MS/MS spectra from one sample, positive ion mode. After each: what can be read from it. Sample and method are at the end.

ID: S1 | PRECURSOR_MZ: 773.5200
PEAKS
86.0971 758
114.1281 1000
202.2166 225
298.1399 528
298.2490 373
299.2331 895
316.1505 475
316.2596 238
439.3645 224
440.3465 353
Low-mass fragments fit 114.1281 C7H16N+, 86.0971 C5H12N+. RT 44.0 min.

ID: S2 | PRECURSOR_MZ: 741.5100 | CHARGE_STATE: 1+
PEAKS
114.1281 1000 C7H16N+
202.2166 191 C12H28NO+
256.1655 201 C12H22N3O3+
298.2488 328
299.2329 816
316.2594 260
439.3644 228 C24H47N4O3+
440.3481 342 C22H44N6O3+•
705.4908 149 C37H65N6O7+ (loss of 2 H2O)
706.4748 510 C37H64N5O8+ (loss of H2O + NH3)
Best ion formula, uncertain: C37H69N6O9+. (p = 0.61). RT 44.0 min.

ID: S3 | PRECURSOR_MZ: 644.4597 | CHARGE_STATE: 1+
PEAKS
87.0447 165 C4H7O2+
87.0559 132 C3H7N2O+
114.1281 1000 C7H16N+
202.2166 207 C12H28NO+
298.2490 288 C16H32N3O2+
299.2330 663
316.2596 159 C16H34N3O3+
591.4117 137 C32H55N4O6+ (loss of 2 H2O + NH3)
608.4386 196 C32H58N5O6+ (loss of 2 H2O)
609.4222 669 C32H57N4O7+ (loss of H2O + NH3)
C32H62N5O8+; most likely C32H61N5O8 as [M+H]+. No structure assigned. (p = 0.90). RT 44.1 min.

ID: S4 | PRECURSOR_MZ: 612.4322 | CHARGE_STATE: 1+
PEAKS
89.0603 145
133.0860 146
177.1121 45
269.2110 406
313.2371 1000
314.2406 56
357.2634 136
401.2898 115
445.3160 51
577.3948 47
Low-mass fragments fit 133.0860 C6H13O3+, 89.0603 C4H9O2+. RT 44.1 min.

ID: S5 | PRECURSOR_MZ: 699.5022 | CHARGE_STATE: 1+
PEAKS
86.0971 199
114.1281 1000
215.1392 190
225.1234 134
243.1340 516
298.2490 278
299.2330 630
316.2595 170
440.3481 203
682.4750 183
Low-mass fragments fit 114.1281 C7H16N+, 86.0971 C5H12N+. RT 44.1 min.

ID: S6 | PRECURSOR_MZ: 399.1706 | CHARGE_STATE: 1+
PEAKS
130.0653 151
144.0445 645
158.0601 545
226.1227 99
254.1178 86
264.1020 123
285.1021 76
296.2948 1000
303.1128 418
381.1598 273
Low-mass fragments fit 158.0601 C10H8NO+, 130.0653 C9H8N+. RT 44.2 min.

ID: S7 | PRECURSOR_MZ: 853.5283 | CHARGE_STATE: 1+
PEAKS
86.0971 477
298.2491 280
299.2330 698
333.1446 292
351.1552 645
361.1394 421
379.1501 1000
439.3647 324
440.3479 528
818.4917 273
Precursor loses H2O + NH3 to 818.4917. Low-mass fragments fit 86.0971 C5H12N+. RT 44.2 min.

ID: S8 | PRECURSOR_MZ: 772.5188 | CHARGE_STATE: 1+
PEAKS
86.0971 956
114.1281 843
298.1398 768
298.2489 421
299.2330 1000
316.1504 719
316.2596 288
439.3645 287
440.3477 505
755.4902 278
Low-mass fragments fit 114.1281 C7H16N+, 86.0971 C5H12N+. RT 44.2 min.

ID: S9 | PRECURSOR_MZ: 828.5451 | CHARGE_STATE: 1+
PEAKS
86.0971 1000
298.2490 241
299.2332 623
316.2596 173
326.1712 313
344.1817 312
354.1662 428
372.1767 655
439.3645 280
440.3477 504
Low-mass fragments fit 86.0971 C5H12N+. RT 44.2 min.

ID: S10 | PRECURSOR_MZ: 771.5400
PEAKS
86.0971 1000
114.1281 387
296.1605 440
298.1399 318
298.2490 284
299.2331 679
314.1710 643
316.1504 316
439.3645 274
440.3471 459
Low-mass fragments fit 114.1281 C7H16N+, 86.0971 C5H12N+. RT 44.3 min.

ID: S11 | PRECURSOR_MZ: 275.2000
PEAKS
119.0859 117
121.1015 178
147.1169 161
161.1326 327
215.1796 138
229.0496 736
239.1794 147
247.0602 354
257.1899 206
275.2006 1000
Precursor loses H2O to 257.1899, 2 H2O to 239.1794, C2H4O2 to 215.1796. Low-mass fragments fit 161.1326 C12H17+, 147.1169 C11H15+, 121.1015 C9H13+, 119.0859 C9H11+. RT 44.3 min.

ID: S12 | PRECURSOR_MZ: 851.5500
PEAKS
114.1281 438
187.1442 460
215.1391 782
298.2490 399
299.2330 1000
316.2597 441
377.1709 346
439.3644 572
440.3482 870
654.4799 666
Low-mass fragments fit 114.1281 C7H16N+. RT 44.4 min.

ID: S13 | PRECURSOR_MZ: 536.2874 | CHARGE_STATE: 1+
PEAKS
72.0815 474 C4H10N+
174.0551 242 C10H8NO2+
199.1442 227 C10H19N2O2+
219.1493 630 C13H19N2O+
247.1442 1000 C14H19N2O2+
259.0602 598 C14H11O5+
273.0758 353 C15H13O5+
290.1499 370 C15H20N3O3+
299.0618 371
437.2184 246 C24H29N4O4+ (loss of C5H9NO)
C29H38N5O5+; most likely C29H37N5O5 as [M+H]+. No structure assigned. (p = 0.82). RT 44.4 min.
Chance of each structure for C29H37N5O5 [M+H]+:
- 0.10 CC(C)C1NC(=O)C(Cc2ccccc2)NC(=O)C(CC(=O)c2ccccc2N)NC(=O)C(C(C)C)NC1=O (in silico)
- 0.90 not listed

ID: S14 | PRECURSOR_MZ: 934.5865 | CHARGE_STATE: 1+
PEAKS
236.0917 293 C12H14NO4+
246.0761 240 C13H12NO4+
264.0866 510
299.2329 257
329.1131 331 C15H15N5O4+•
347.1237 1000
414.2024 236
440.3479 381 C22H44N6O3+•
460.2078 440
478.2185 336
[M+H]+ of C47H79N7O12; a weak lead is Aspercryptin, CCCCCCCCCCC(CO)NC(=O)C(CC(N)=O)NC(=O)C(CCCCCC)NC(=O)C(NC(=O)C(NC(=O)C(CO)N1Cc2c(cc(O)c(C)c2OC)C1=O)C(C)O)C(C)CC or something close to it. Class: Carboxylic acids and derivatives. (p = 0.63). RT 44.4 min.
Chance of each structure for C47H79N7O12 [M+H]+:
- 0.63 Aspercryptin, CCCCCCCCCCC(CO)NC(=O)C(CC(N)=O)NC(=O)C(CCCCCC)NC(=O)C(NC(=O)C(NC(=O)C(CO)N1Cc2c(cc(O)c(C)c2OC)C1=O)C(C)O)C(C)CC
- 0.37 not listed

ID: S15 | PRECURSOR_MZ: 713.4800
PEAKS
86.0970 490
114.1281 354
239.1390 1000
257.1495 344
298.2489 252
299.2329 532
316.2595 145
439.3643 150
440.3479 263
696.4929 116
Low-mass fragments fit 114.1281 C7H16N+, 86.0970 C5H12N+. RT 44.5 min.

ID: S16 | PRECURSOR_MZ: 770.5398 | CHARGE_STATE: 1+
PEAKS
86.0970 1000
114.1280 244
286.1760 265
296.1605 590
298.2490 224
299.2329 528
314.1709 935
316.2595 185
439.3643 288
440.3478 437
Low-mass fragments fit 114.1280 C7H16N+, 86.0970 C5H12N+. RT 44.5 min.

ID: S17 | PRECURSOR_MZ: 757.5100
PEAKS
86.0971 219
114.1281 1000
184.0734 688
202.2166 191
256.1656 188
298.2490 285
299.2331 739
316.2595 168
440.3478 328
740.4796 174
Low-mass fragments fit 114.1281 C7H16N+, 86.0971 C5H12N+. Ranked ion formulas (unconfirmed): C40H70N4NaO8+ 0.15. RT 44.6 min.

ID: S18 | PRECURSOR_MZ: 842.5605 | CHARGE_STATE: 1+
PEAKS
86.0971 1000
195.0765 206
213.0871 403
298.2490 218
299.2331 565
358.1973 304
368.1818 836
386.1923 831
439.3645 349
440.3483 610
Low-mass fragments fit 86.0971 C5H12N+. RT 44.6 min.

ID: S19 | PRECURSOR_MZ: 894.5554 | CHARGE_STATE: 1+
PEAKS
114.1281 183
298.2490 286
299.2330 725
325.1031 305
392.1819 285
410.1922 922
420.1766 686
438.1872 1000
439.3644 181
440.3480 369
Low-mass fragments fit 114.1281 C7H16N+. RT 44.8 min.

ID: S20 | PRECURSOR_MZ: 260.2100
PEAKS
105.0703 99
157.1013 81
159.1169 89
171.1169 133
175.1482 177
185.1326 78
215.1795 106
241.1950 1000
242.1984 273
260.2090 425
Unknown. RT 44.9 min.

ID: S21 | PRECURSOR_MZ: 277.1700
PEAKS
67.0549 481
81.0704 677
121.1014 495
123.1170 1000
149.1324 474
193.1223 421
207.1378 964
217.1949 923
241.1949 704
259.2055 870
Precursor loses HCl to 241.1949. Low-mass fragments fit 149.1324 C11H17+, 123.1170 C9H15+, 121.1014 C9H13+, 81.0704 C6H9+, 67.0549 C5H7+. RT 44.9 min.

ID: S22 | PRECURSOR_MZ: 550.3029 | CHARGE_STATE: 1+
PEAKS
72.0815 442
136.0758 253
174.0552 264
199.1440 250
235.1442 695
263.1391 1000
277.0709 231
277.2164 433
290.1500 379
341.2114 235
Low-mass fragments fit 136.0758 C8H10NO+, 72.0815 C4H10N+. RT 44.9 min.

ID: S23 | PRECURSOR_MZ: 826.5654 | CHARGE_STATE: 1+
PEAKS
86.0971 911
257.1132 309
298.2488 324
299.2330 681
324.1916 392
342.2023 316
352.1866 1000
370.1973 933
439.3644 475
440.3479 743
Low-mass fragments fit 86.0971 C5H12N+. RT 44.9 min.

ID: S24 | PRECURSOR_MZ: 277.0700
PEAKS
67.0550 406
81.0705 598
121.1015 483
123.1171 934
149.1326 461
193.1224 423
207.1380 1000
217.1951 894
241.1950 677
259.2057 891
Best ion formula, uncertain: C14H13O6+. The call may need more than this one scan. RT 44.9 min.

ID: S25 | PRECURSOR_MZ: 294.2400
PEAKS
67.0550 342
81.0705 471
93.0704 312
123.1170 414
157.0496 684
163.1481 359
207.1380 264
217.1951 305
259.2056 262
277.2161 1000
Low-mass fragments fit 93.0704 C7H9+, 81.0705 C6H9+, 67.0550 C5H7+. RT 44.9 min.

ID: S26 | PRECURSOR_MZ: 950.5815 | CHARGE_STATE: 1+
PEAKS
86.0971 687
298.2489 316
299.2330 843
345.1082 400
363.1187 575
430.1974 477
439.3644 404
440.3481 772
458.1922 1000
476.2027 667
Low-mass fragments fit 86.0971 C5H12N+. RT 44.9 min.

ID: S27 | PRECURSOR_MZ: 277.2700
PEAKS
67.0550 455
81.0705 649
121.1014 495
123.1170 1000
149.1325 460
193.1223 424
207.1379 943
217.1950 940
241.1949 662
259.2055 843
Low-mass fragments fit 67.0550 C5H7+. RT 44.9 min.

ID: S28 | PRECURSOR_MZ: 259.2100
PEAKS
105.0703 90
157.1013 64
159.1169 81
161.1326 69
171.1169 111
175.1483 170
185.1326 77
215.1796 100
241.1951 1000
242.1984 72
Unknown. RT 44.9 min.

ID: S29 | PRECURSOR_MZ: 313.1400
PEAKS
67.0550 626 C5H7+
81.0705 773 C6H9+
93.0703 364 C7H9+
121.1014 286 C9H13+
123.1170 873 C9H15+
163.1481 351 C12H19+
207.1379 399 C13H19O2+
217.1950 433
259.2056 300
277.2161 1000
Best ion formula, uncertain: C14H21N2O6+. The call may need more than this one scan. (p = 0.75). RT 44.9 min.

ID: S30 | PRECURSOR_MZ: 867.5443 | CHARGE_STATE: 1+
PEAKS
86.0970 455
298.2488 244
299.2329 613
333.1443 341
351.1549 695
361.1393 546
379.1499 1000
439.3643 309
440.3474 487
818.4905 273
Low-mass fragments fit 86.0970 C5H12N+. RT 45.0 min.

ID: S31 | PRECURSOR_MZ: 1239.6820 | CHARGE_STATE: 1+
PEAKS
235.1441 341 C13H19N2O2+
263.1389 1000
290.1497 474 C13H18N6O2+•
332.1603 211 C15H20N6O3+•
358.2125 208
360.1553 280
362.2073 460
431.2289 217
453.2132 260
552.2815 577
C68H91N10O12+; most likely C34H45N5O6 as [2M+H]+. No structure assigned. Another ion of the same compound would help confirm this. (p = 0.70). RT 45.0 min.

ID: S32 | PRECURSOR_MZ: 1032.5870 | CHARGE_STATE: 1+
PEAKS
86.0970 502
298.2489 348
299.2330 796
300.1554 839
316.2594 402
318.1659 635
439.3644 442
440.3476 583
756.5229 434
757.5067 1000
Low-mass fragments fit 86.0970 C5H12N+. RT 45.2 min.

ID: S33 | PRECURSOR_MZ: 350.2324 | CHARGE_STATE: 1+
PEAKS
109.1015 116 C8H13+
181.0860 224 C10H13O3+
245.1172 104
255.1743 126 C18H23O+ (loss of C2H9NO3)
269.1900 133 C19H25O+ (loss of CH7NO3)
273.1848 230 C18H25O2+ (loss of C2H7NO2)
287.2005 183 C19H27O2+ (loss of CH5NO2)
297.1849 261 C20H25O2+ (loss of 2 H2O + NH3)
315.1954 721 C20H27O3+ (loss of H2O + NH3)
333.2059 1000
C20H32NO4+; most likely C20H28O4 as [M+NH4]+. No structure assigned. (p = 0.99). RT 45.2 min.

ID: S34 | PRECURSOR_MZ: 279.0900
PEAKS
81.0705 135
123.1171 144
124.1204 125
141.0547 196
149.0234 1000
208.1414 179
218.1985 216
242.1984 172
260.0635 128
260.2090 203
Low-mass fragments fit 141.0547 C7H9O3+, 123.1171 C9H15+, 81.0705 C6H9+. Ranked ion formulas (unconfirmed): C11H19O6S+ 0.42. RT 45.2 min.

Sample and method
Source: Aspergillus nidulans
Instrument: Q Exactive
Preparation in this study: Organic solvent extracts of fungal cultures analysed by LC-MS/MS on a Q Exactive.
Genotype: rpdA knockdown
Extract: organic solvent extract
Strain: FGSC A4
Title: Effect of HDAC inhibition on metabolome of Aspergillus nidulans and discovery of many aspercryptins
Tags: HDAC inhibition, natural products, Secondary Metabolites, aspercryptin, fellutamide
